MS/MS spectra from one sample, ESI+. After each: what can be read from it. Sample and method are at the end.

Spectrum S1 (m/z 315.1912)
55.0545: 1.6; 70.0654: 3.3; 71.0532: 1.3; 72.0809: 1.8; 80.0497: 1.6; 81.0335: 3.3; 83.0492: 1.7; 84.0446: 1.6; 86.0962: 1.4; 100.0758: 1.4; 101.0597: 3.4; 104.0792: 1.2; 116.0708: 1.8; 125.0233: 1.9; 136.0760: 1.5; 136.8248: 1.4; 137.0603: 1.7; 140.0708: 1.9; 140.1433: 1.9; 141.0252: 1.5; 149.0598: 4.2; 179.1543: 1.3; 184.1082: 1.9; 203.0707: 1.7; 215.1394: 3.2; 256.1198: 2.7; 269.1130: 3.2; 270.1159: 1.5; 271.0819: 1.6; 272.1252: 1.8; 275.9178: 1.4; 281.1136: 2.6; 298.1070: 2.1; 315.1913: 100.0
Tentative composition C15H27N2O5+. This ion alone may not settle the call. (p = 0.54). Observed at 0.7 min.
Peak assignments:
315.1913 = C15H27N2O5+ (precursor)
215.1394 = C10H19N2O3+
179.1543 = C11H19N2+
149.0598 = C9H9O2+
140.1433 = C9H18N+
140.0708 = C7H10NO2+
137.0603 = C8H9O2+
136.0760 = C8H10NO+
125.0233 = C6H5O3+
116.0708 = C5H10NO2+
101.0597 = C5H9O2+
100.0758 = C5H10NO+
86.0962 = C5H12N+
84.0446 = C4H6NO+
83.0492 = C5H7O+
81.0335 = C5H5O+
80.0497 = C5H6N+
72.0809 = C4H10N+
70.0654 = C4H8N+
55.0545 = C4H7+

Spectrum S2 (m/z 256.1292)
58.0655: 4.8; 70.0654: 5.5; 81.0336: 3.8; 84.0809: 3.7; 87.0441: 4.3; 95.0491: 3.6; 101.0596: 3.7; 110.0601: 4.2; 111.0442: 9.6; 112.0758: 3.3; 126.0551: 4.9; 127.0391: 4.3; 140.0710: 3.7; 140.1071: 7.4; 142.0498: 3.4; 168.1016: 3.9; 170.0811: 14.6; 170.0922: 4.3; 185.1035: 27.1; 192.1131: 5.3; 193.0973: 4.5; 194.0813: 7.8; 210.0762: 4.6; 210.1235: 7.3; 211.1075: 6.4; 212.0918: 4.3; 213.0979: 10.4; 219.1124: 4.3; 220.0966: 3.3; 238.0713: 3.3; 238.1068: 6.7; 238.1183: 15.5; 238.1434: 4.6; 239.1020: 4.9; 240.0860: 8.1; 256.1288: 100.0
Tentative composition C11H18N3O4+. (p = 0.60). Observed at 0.7 min.
Peak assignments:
256.1288 = C11H18N3O4+ (precursor)
239.1020 = C11H15N2O4+ (NH3 lost)
238.1183 = C11H16N3O3+ (H2O lost)
212.0918 = C10H14NO4+ (CH4N2 lost)
211.1075 = C10H15N2O3+ (CH3NO lost)
210.1235 = C10H16N3O2+ (CH2O2 lost)
210.0762 = C10H12NO4+ (CH6N2 lost)
194.0813 = C10H12NO3+ (CH6N2O lost)
193.0973 = C10H13N2O2+ (CH5NO2 lost)
192.1131 = C10H14N3O+ (CH2O2 + H2O lost)
170.0922 = C7H12N3O2+ (C4H6O2 lost)
170.0811 = C8H12NO3+ (C3H6N2O lost)
168.1016 = C9H14NO2+ (C2H4N2O2 lost)
142.0498 = C6H8NO3+
140.1071 = C8H14NO+
140.0710 = C7H10NO2+
127.0391 = C6H7O3+
126.0551 = C6H8NO2+
112.0758 = C6H10NO+
111.0442 = C6H7O2+
110.0601 = C6H8NO+
101.0596 = C5H9O2+
95.0491 = C6H7O+
87.0441 = C4H7O2+
84.0809 = C5H10N+
81.0336 = C5H5O+
70.0654 = C4H8N+
58.0655 = C3H8N+

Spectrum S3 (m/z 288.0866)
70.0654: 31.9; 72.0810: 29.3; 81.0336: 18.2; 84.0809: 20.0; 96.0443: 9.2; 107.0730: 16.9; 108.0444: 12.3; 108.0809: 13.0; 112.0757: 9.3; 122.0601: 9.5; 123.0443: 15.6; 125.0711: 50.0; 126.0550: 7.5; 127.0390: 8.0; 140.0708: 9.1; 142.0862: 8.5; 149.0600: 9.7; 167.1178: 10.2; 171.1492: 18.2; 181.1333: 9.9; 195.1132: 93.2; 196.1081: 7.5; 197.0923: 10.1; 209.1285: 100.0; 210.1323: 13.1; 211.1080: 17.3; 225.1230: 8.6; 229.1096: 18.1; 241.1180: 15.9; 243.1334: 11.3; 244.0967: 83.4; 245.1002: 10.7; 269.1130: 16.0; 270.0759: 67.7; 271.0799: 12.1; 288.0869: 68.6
Tentative composition C15H14NO5+. Observed at 0.5 min.

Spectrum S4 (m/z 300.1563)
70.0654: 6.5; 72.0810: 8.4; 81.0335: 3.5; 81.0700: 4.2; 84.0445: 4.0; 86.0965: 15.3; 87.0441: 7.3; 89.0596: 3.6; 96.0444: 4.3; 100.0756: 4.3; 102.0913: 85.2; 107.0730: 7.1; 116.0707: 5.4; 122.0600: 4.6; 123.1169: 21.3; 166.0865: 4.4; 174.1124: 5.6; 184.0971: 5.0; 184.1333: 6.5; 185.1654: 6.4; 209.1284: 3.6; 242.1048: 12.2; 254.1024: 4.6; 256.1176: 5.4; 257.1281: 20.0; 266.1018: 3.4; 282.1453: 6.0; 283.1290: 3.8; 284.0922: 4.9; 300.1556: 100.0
Tentative composition C13H22N3O5+. A better scan would help confirm this. (p = 0.69). Observed at 0.7 min.
Peak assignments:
300.1556 = C13H22N3O5+ (precursor)
283.1290 = C13H19N2O5+ (NH3 lost)
282.1453 = C13H20N3O4+ (H2O lost)
256.1176 = C12H18NO5+ (CH4N2 lost)
254.1024 = C12H16NO5+ (CH6N2 lost)
209.1284 = C11H17N2O2+ (C2H5NO3 lost)
185.1654 = C10H21N2O+
184.1333 = C10H18NO2+
184.0971 = C9H14NO3+
174.1124 = C8H16NO3+
166.0865 = C9H12NO2+
123.1169 = C9H15+
122.0600 = C7H8NO+
116.0707 = C5H10NO2+
102.0913 = C5H12NO+
100.0756 = C5H10NO+
96.0444 = C5H6NO+
89.0596 = C4H9O2+
87.0441 = C4H7O2+
86.0965 = C5H12N+
84.0445 = C4H6NO+
81.0700 = C6H9+
81.0335 = C5H5O+
72.0810 = C4H10N+
70.0654 = C4H8N+

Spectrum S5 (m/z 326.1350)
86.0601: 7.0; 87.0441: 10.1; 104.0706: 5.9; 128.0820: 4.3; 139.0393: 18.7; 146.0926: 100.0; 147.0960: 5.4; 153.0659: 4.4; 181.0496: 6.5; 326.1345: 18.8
Formula candidates: C14H20N3O6+, score 0.57. The first would be C14H19N3O6 as [M+H]+. Under C14H20N3O6+: peaks explained: 181.0496 C9H9O4+, 153.0659 C7H9N2O2+, 146.0926 C5H12N3O2+, 139.0393 C7H7O3+, 128.0820 C5H10N3O+, 104.0706 C4H10NO2+, 87.0441 C4H7O2+, 86.0601 C4H8NO+. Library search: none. Observed at 0.4 min.

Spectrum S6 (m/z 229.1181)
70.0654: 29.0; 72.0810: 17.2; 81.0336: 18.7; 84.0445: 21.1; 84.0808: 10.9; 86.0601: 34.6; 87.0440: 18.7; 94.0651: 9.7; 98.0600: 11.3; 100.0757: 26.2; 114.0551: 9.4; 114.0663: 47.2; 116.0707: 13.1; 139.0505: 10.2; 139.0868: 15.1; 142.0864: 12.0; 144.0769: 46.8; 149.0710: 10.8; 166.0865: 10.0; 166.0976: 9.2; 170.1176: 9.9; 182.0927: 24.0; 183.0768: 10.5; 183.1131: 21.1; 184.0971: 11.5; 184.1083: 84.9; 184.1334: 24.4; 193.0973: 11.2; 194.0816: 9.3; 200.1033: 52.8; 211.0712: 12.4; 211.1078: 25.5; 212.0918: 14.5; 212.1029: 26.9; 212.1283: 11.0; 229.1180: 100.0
Tentative composition C10H17N2O4+. (p = 0.77). Observed at 0.3 min.
Peak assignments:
229.1180 = C10H17N2O4+ (precursor)
212.0918 = C10H14NO4+ (NH3 lost)
211.1078 = C10H15N2O3+ (H2O lost)
194.0816 = C10H12NO3+ (H2O + NH3 lost)
193.0973 = C10H13N2O2+ (2 H2O lost)
184.0971 = C9H14NO3+ (CH3NO lost)
183.1131 = C9H15N2O2+ (CH2O2 lost)
183.0768 = C8H11N2O3+ (C2H6O lost)
170.1176 = C9H16NO2+ (CHNO2 lost)
166.0865 = C9H12NO2+ (CH5NO2 lost)
149.0710 = C8H9N2O+ (C2H8O3 lost)
142.0864 = C7H12NO2+ (C3H5NO2 lost)
139.0868 = C7H11N2O+ (C3H6O3 lost)
139.0505 = C6H7N2O2+ (C4H10O2 lost)
114.0551 = C5H8NO2+
100.0757 = C5H10NO+
98.0600 = C5H8NO+
94.0651 = C6H8N+
87.0440 = C4H7O2+
86.0601 = C4H8NO+
84.0808 = C5H10N+
84.0445 = C4H6NO+
81.0336 = C5H5O+
72.0810 = C4H10N+
70.0654 = C4H8N+

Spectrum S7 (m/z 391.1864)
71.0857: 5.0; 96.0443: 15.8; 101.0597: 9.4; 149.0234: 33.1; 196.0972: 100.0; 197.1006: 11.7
Tentative composition C20H27N2O6+. (p = 0.51). Observed at 0.4 min.
Peak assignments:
196.0972 = C10H14NO3+
149.0234 = C8H5O3+
101.0597 = C5H9O2+
96.0443 = C5H6NO+
71.0857 = C5H11+

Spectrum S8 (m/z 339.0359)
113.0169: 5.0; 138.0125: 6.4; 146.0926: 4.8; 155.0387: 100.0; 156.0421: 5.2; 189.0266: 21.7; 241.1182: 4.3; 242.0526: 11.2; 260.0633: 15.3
Tentatively NC(N)=Nc1nc(CSCCC(=O)NS(N)(=O)=O)cs1 (C8H14N6O3S3, [M+H]+). Likely class: Azoles. (p = 0.67). Observed at 1.0 min.
Peak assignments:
260.0633 = C8H14N5OS2+ (HNO2S lost)
242.0526 = C8H12N5S2+ (H3NO3S lost)
189.0266 = C5H9N4S2+
155.0387 = C5H7N4S+
146.0926 = C5H12N3O2+
138.0125 = C5H4N3S+
113.0169 = C4H5N2S+
Structure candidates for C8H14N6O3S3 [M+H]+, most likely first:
67% NC(N)=Nc1nc(CSCCC(=O)NS(N)(=O)=O)cs1
14% NC(N)=Nc1nc(CSCCC(N)=NS(=O)(=O)O)cs1
19% none of these

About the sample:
Sample origin: Homo sapiens
MS platform: Q Exactive
Preparation in this study: Stool extracts, untargeted LC-MS/MS on a Q Exactive, positive mode, 2 µL injection; samples run in two plates with blanks and QC mixes.
Study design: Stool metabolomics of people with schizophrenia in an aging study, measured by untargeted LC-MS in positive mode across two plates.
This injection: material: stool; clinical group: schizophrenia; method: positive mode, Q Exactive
Study: Schizophrenia and aging study
Keywords: Metabolomics, Stool, LC/MS
